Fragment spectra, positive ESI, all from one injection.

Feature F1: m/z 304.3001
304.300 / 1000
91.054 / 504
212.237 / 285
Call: [M]+ of C21H38N: Benzododecinium, CCCCCCCCCCCC[N+](C)(C)Cc1ccccc1, or an isomer much like it. Class: Benzene and substituted derivatives. (p = 0.97). Observed at 588 s.
Peaks:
- 304.300 C21H38N+ precursor
- 212.237 C14H30N+ (C7H8 lost)
- 91.054 C7H7+
Possible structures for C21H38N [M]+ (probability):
- Benzododecinium, CCCCCCCCCCCC[N+](C)(C)Cc1ccccc1 97%
- not listed 3%

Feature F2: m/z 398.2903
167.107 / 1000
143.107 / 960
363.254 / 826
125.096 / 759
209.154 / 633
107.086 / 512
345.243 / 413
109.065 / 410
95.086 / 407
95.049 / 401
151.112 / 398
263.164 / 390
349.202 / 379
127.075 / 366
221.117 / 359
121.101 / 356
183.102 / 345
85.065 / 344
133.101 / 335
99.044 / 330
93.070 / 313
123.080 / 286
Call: Ion C22H40NO5+, likely [M+NH4]+ of C22H36O5; structure open. (p = 0.84). Observed at 588 s.
Peaks:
- 363.254 C22H35O4+ (H2O + NH3 lost)
- 345.243 C22H33O3+ (2 H2O + NH3 lost)
- 209.154 C13H21O2+ (C9H19NO3 lost)
- 183.102 C10H15O3+
- 151.112 C10H15O+
- 143.107 C8H15O2+
- 127.075 C7H11O2+
- 109.065 C7H9O+
- 107.086 C8H11+
- 99.044 C5H7O2+
- 95.086 C7H11+
- 95.049 C6H7O+
- 93.070 C7H9+
- 85.065 C5H9O+

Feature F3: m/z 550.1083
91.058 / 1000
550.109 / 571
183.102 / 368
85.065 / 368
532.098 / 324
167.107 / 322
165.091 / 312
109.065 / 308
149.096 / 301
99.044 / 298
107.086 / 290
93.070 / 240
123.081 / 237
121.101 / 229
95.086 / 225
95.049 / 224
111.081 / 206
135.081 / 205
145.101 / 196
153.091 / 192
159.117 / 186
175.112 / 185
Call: Precursor loses H2O to 532.098. Formula candidates: C17H28NO17S+ (score 0.71, explains 100%). If C17H28NO17S+: main product ions: 532.098 C17H26NO16S+, 183.102 C10H15O3+, 175.112 C12H15O+, 159.117 C12H15+, 153.091 C9H13O2+, 111.081 C7H11O+, 109.065 C7H9O+, 107.086 C8H11+, 99.044 C5H7O2+, 95.086 C7H11+, 95.049 C6H7O+, 93.070 C7H9+, 91.058 C4H11S+, 85.065 C5H9O+. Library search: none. Observed at 589 s.

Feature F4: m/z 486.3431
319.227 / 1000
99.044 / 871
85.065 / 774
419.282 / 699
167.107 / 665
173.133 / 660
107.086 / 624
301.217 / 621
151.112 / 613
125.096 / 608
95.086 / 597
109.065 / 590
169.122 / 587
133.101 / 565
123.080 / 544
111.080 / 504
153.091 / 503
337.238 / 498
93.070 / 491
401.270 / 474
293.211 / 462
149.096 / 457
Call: Ion C26H48NO7+, likely [M+NH4]+ of C26H44O7; structure open. (p = 0.88). Observed at 591 s.
Peaks:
- 401.270 C25H37O4+ (CH11NO3 lost)
- 337.238 C20H33O4+ (C6H15NO3 lost)
- 293.211 C18H29O3+ (C8H19NO4 lost)
- 173.133 C13H17+
- 169.122 C10H17O2+
- 153.091 C9H13O2+
- 151.112 C10H15O+
- 111.080 C7H11O+
- 109.065 C7H9O+
- 107.086 C8H11+
- 99.044 C5H7O2+
- 95.086 C7H11+
- 93.070 C7H9+
- 85.065 C5H9O+

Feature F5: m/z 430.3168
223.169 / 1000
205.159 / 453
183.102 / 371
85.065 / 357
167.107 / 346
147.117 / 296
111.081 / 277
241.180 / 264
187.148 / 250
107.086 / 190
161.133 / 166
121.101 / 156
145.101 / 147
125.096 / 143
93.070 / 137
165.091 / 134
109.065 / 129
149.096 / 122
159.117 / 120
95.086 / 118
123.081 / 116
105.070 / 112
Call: Ion formula probably C23H44NO6+. Another ion of the same compound would help confirm this. (p = 0.58). Observed at 593 s.
Peaks:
- 241.180 C14H25O3+ (C9H19NO3 lost)
- 223.169 C14H23O2+
- 205.159 C14H21O+
- 187.148 C14H19+
- 183.102 C10H15O3+
- 161.133 C12H17+
- 159.117 C12H15+
- 147.117 C11H15+
- 111.081 C7H11O+
- 109.065 C7H9O+
- 107.086 C8H11+
- 105.070 C8H9+
- 95.086 C7H11+
- 93.070 C7H9+
- 85.065 C5H9O+

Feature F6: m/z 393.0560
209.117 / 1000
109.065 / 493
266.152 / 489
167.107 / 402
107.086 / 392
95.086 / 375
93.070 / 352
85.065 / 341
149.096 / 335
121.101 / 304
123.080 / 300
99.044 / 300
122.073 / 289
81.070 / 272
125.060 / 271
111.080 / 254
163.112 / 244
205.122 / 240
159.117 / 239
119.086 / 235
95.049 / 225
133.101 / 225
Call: Low-mass fragments fit 163.112 C11H15O+, 159.117 C12H15+, 125.060 C7H9O2+, 119.086 C9H11+, 111.080 C7H11O+, 109.065 C7H9O+, 107.086 C8H11+, 99.044 C5H7O2+, 95.086 C7H11+, 95.049 C6H7O+, 93.070 C7H9+, 85.065 C5H9O+, 81.070 C6H9+. Formula: undetermined. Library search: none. Observed at 594 s.

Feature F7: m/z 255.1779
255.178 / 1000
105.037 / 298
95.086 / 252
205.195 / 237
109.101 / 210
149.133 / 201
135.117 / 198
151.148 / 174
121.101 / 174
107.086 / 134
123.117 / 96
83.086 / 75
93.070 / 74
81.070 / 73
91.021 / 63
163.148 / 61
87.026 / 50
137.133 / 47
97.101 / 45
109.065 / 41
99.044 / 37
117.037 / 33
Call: Ion formula probably C15H27OS+. (p = 0.76). Observed at 594 s.
Peaks:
- 255.178 C15H27OS+ precursor
- 205.195 C15H25+ (H2OS lost)
- 163.148 C12H19+ (C3H8OS lost)
- 151.148 C11H19+ (C4H8OS lost)
- 149.133 C11H17+ (C4H10OS lost)
- 137.133 C10H17+ (C5H10OS lost)
- 135.117 C10H15+ (C5H12OS lost)
- 123.117 C9H15+ (C6H12OS lost)
- 117.037 C5H9OS+ (C10H18 lost)
- 109.101 C8H13+ (C7H14OS lost)
- 109.065 C7H9O+ (C8H18S lost)
- 107.086 C8H11+ (C7H16OS lost)
- 105.037 C4H9OS+ (C11H18 lost)
- 97.101 C7H13+ (C8H14OS lost)
- 95.086 C7H11+ (C8H16OS lost)
- 93.070 C7H9+ (C8H18OS lost)
- 91.021 C3H7OS+ (C12H20 lost)
- 87.026 C4H7S+ (C11H20O lost)
- 83.086 C6H11+ (C9H16OS lost)
- 81.070 C6H9+ (C9H18OS lost)

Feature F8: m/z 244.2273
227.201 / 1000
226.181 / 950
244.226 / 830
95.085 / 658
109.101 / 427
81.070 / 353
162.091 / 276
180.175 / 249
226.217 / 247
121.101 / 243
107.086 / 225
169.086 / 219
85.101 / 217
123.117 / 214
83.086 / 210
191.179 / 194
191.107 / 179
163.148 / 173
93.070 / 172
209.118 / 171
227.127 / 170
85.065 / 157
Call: Tentatively N-lauroylethanolamine, CCCCCCCCCCCC(=O)NCCO or a related isomer (C14H29NO2, [M+H]+). Class: Organonitrogen compounds. (p = 0.68). Observed at 595 s.
Peaks:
- 244.226 C14H30NO2+ precursor
- 227.201 C14H27O2+ (NH3 lost)
- 226.217 C14H28NO+ (H2O lost)
- 191.179 C14H23+ (2 H2O + NH3 lost)
- 180.175 C12H22N+ (C2H8O2 lost)
- 163.148 C12H19+ (C2H11NO2 lost)
- 123.117 C9H15+ (C5H15NO2 lost)
- 109.101 C8H13+ (C6H17NO2 lost)
- 107.086 C8H11+ (C6H19NO2 lost)
- 95.085 C7H11+ (C7H19NO2 lost)
- 93.070 C7H9+ (C7H21NO2 lost)
- 85.101 C6H13+ (C8H17NO2 lost)
- 85.065 C5H9O+ (C9H21NO lost)
- 83.086 C6H11+ (C8H19NO2 lost)
- 81.070 C6H9+ (C8H21NO2 lost)

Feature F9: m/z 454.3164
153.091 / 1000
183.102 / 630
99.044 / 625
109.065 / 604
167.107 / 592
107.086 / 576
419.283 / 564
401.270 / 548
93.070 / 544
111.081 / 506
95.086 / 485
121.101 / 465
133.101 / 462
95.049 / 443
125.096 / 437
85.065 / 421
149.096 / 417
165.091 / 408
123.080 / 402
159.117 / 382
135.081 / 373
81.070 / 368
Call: Ion C25H44NO6+, likely [M+NH4]+ of C25H40O6; structure open. (p = 0.86). Observed at 596 s.
Peaks:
- 183.102 C10H15O3+
- 159.117 C12H15+
- 153.091 C9H13O2+
- 111.081 C7H11O+
- 109.065 C7H9O+
- 107.086 C8H11+
- 99.044 C5H7O2+
- 95.086 C7H11+
- 95.049 C6H7O+
- 93.070 C7H9+
- 85.065 C5H9O+
- 81.070 C6H9+

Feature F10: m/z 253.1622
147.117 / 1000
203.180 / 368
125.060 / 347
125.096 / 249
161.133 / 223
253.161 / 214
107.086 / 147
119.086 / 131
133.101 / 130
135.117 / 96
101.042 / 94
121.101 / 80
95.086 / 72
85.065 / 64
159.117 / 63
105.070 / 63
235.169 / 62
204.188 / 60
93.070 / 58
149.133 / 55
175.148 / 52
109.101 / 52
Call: Ion formula probably C15H25OS+. (p = 0.75). Observed at 596 s.
Peaks:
- 253.161 C15H25OS+ precursor
- 203.180 C15H23+ (H2OS lost)
- 175.148 C13H19+ (C2H6OS lost)
- 161.133 C12H17+ (C3H8OS lost)
- 159.117 C12H15+ (C3H10OS lost)
- 149.133 C11H17+ (C4H8OS lost)
- 147.117 C11H15+ (C4H10OS lost)
- 135.117 C10H15+ (C5H10OS lost)
- 119.086 C9H11+ (C6H14OS lost)
- 109.101 C8H13+ (C7H12OS lost)
- 107.086 C8H11+ (C7H14OS lost)
- 105.070 C8H9+ (C7H16OS lost)
- 101.042 C5H9S+ (C10H16O lost)
- 95.086 C7H11+ (C8H14OS lost)
- 93.070 C7H9+ (C8H16OS lost)
- 85.065 C5H9O+ (C10H16S lost)

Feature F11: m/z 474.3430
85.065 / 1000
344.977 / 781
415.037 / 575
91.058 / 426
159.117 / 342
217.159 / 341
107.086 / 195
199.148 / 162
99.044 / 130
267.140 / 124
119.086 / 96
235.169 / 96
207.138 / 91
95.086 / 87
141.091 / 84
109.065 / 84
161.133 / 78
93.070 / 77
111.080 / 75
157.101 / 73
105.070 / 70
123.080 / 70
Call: Ion formula probably C25H48NO7+. Another ion of the same compound would help confirm this. (p = 0.60). Observed at 597 s.
Peaks:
- 235.169 C15H23O2+
- 217.159 C15H21O+
- 207.138 C13H19O2+
- 199.148 C15H19+
- 161.133 C12H17+
- 159.117 C12H15+
- 157.101 C12H13+
- 141.091 C8H13O2+
- 119.086 C9H11+
- 111.080 C7H11O+
- 109.065 C7H9O+
- 107.086 C8H11+
- 105.070 C8H9+
- 99.044 C5H7O2+
- 95.086 C7H11+
- 93.070 C7H9+
- 85.065 C5H9O+

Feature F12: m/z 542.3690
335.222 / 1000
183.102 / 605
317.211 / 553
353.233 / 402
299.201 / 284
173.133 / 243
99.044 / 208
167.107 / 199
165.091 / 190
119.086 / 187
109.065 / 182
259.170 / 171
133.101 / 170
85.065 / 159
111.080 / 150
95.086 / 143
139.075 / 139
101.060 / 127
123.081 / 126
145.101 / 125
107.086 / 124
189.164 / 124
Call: Ion C29H52NO8+, likely [M+NH4]+ of C29H48O8; structure open. (p = 0.87). Observed at 598 s.
Peaks:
- 353.233 C20H33O5+ (C9H19NO3 lost)
- 335.222 C20H31O4+
- 259.170 C17H23O2+
- 189.164 C14H21+
- 183.102 C10H15O3+
- 173.133 C13H17+
- 139.075 C8H11O2+
- 119.086 C9H11+
- 111.080 C7H11O+
- 109.065 C7H9O+
- 107.086 C8H11+
- 101.060 C5H9O2+
- 99.044 C5H7O2+
- 95.086 C7H11+
- 85.065 C5H9O+

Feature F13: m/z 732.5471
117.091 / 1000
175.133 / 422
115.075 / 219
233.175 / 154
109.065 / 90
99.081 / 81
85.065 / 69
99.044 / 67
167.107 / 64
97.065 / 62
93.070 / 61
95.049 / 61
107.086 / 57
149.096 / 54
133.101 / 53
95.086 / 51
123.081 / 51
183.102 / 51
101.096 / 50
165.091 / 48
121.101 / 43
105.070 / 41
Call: [M+NH4]+ of C36H74O13; best candidate, uncertain: PPG (12), CC(O)COC(C)COC(C)COC(C)COC(C)COC(C)COC(C)COC(C)COC(C)COC(C)COC(C)COC(C)CO. Class: Organooxygen compounds. (p = 0.63). Observed at 598 s.
Peaks:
- 233.175 C12H25O4+
- 183.102 C10H15O3+
- 175.133 C9H19O3+
- 117.091 C6H13O2+
- 115.075 C6H11O2+
- 109.065 C7H9O+
- 107.086 C8H11+
- 105.070 C8H9+
- 101.096 C6H13O+
- 99.081 C6H11O+
- 99.044 C5H7O2+
- 97.065 C6H9O+
- 95.086 C7H11+
- 95.049 C6H7O+
- 93.070 C7H9+
- 85.065 C5H9O+
Possible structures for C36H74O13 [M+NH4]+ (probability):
- PPG (12), CC(O)COC(C)COC(C)COC(C)COC(C)COC(C)COC(C)COC(C)COC(C)COC(C)COC(C)COC(C)CO 63%
- OCCCOCCCOCCCOCCCOCCCOCCCOCCCOCCCOCCCOCCCOCCCOCCCO 5%
- not listed 32%

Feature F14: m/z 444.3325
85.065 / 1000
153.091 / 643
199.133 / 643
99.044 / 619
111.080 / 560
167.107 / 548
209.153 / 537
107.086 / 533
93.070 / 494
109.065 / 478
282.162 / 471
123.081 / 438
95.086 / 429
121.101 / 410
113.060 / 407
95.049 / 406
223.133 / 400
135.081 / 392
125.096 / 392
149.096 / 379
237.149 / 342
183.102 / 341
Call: Ion formula probably C24H46NO6+. Another ion of the same compound would help confirm this. (p = 0.88). Observed at 600 s.
Peaks:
- 237.149 C14H21O3+
- 223.133 C13H19O3+
- 209.153 C13H21O2+
- 199.133 C11H19O3+
- 183.102 C10H15O3+
- 153.091 C9H13O2+
- 113.060 C6H9O2+
- 111.080 C7H11O+
- 109.065 C7H9O+
- 107.086 C8H11+
- 99.044 C5H7O2+
- 95.086 C7H11+
- 95.049 C6H7O+
- 93.070 C7H9+
- 85.065 C5H9O+

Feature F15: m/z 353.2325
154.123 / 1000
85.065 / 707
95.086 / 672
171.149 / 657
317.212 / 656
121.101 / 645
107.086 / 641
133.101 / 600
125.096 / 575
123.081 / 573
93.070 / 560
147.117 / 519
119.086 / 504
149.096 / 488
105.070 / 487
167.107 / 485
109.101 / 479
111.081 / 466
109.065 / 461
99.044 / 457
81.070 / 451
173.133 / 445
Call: Ion formula C20H33O5+; adduct and structure open. Another ion of the same compound would help confirm this. (p = 0.97). Observed at 601 s.
Peaks:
- 317.212 C20H29O3+ (2 H2O lost)
- 173.133 C13H17+ (C7H16O5 lost)
- 147.117 C11H15+
- 119.086 C9H11+
- 111.081 C7H11O+
- 109.101 C8H13+
- 109.065 C7H9O+
- 107.086 C8H11+
- 105.070 C8H9+
- 99.044 C5H7O2+
- 95.086 C7H11+
- 93.070 C7H9+
- 85.065 C5H9O+
- 81.070 C6H9+

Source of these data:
Source given for the study: environmental samples
Instrument: Q Exactive
Preparation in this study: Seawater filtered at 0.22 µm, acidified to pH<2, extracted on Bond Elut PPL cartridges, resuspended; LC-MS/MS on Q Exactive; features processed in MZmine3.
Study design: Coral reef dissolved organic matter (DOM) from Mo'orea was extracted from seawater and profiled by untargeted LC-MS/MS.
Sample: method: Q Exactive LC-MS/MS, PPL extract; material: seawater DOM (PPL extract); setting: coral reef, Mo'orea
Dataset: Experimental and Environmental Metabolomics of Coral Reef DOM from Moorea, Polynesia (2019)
